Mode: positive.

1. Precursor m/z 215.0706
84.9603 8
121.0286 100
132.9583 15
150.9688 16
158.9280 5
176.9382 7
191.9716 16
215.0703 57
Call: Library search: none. Candidate ion formulas, none certain: C13H11O3+ 0.38. RT 0.5 min.

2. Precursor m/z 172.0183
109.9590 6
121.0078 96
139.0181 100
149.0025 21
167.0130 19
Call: Likely calcium adduct ion: CaC7H6N3+. Estimated probability 0.71. RT 0.5 min.

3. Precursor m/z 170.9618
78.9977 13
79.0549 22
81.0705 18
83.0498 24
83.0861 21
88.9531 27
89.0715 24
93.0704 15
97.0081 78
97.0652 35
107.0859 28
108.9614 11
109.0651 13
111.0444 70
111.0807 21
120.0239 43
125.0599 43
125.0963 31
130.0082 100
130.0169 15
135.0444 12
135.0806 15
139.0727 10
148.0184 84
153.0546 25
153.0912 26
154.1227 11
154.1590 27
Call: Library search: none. No confident formula. RT 0.6 min.

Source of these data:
Species named by the depositors: Lingulodinium
MS platform: Q Exactive
This injection: setting: coastal pier, red tide bloom; material: sea spray aerosol (PPL extracted); method: positive mode
Dataset: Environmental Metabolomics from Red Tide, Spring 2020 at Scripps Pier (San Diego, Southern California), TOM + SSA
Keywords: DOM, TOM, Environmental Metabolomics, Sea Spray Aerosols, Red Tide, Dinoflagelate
